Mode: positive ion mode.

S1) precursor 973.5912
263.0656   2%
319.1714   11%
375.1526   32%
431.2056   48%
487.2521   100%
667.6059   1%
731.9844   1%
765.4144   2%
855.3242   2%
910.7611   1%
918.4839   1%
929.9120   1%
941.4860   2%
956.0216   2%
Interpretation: Tentative composition C58H87O8P2+. Another ion of the same compound would help confirm this. Retention time: 12.2 min.
Assigned peaks: 487.2521: C28H41O3P2+

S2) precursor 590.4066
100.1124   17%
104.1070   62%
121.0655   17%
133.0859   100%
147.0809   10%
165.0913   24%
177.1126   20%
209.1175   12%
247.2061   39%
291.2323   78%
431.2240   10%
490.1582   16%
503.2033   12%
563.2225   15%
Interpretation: By mass alone: 133.0859 C6H13O3+, 121.0655 C8H9O+, 104.1070 C5H14NO+, 100.1124 C6H14N+. Often a marker: 133.0859 (polyethylene glycol unit), 104.1070 (choline); isomers are possible. Formula candidates: C34H56NO7+, score 0.18. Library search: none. Retention time: 12.4 min.

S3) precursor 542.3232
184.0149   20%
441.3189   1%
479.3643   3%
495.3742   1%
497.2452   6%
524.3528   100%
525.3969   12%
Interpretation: Tentative composition C28H49NO7P+. Much of the strong signal is not assigned to this ion. Retention time: 12.5 min.

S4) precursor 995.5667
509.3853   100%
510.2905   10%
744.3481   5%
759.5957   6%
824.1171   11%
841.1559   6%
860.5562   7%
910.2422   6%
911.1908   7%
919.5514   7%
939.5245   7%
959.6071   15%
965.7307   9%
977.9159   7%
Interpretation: Tentative composition C58H86NaO8P2+. Another ion of the same compound would help confirm this. Retention time: 12.6 min.

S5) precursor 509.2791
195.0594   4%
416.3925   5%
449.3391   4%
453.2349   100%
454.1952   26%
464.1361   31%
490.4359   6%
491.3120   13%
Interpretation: Composition C29H43NaO4P+; not identified further. Another ion of the same compound would help confirm this. Retention time: 12.6 min.

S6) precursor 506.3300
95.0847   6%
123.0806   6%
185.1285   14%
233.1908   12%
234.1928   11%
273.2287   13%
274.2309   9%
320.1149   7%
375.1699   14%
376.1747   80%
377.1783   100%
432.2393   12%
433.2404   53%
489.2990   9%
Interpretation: By mass alone: 123.0806 C8H11O+. No formula scored well. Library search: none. Retention time: 12.7 min.

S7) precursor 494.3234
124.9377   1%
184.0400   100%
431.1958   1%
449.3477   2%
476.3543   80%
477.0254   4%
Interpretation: Tentative composition C24H49NO7P+. Retention time: 12.8 min.

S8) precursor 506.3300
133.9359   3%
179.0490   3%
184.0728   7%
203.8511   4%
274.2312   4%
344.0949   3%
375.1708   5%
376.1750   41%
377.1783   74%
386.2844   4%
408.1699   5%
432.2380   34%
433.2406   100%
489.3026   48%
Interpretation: Precursor loses NH3 to 489.3026. Formula candidates: C29H48NO4S+, score 0.29. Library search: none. Retention time: 13.8 min.

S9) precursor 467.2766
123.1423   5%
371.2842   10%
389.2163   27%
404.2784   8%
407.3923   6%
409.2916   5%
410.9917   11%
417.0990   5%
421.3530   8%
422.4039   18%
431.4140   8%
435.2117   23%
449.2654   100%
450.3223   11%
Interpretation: Precursor loses H2O to 449.2654. Formula candidates: C22H44O8P+, score 0.58. If right, neutral C22H43O8P, [M+H]+. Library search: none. Retention time: 14.5 min.

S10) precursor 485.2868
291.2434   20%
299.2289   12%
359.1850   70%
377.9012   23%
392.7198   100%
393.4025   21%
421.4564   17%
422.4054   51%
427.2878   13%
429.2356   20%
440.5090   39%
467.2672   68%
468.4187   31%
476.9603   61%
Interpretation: Tentative composition C27H42NaO6+. This scan alone may not settle the call. Much of the strong signal is not assigned to this ion. Retention time: 14.5 min.

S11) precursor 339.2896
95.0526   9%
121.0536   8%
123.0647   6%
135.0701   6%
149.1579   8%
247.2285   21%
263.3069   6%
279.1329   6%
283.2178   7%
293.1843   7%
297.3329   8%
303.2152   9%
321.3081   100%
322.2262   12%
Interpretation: Composition C21H39O3+; not identified further. This scan alone may not settle the call. Much of the strong signal is not assigned to this ion. Retention time: 14.7 min.

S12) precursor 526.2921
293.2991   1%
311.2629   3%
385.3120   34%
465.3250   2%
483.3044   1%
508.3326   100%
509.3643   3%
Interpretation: Composition C27H45NO7P+; not identified further. This scan alone may not settle the call. Much of the strong signal is not assigned to this ion. Retention time: 15.0 min.

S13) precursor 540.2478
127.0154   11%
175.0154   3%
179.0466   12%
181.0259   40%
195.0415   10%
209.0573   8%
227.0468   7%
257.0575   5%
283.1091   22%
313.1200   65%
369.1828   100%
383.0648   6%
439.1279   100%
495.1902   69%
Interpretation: Precursor loses C2H7N to 495.1902. Formula candidates: C23H44NO9P2+, score 0.21. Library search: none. Retention time: 15.1 min.

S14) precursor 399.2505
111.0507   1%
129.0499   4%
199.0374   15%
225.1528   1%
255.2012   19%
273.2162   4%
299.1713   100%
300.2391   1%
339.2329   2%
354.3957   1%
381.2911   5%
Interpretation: Composition C18H40O7P+; not identified further. This scan alone may not settle the call. Much of the strong signal is not assigned to this ion. Retention time: 15.1 min.

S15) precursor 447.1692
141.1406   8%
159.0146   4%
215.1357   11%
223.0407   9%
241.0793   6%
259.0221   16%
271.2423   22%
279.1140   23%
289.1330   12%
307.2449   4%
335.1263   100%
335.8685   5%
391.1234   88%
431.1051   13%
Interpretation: Formula candidates: C21H27N4O5S+, score 0.18. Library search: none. Retention time: 15.3 min.

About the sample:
Sample origin: Mus musculus
MS platform: LTQ Orbitrap Velos
Material: lung
Method: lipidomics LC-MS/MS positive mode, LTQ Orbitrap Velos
Time: 4 days
Study: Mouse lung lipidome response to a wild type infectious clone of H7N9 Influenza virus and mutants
Tags: omics, lipidomics, H7N9
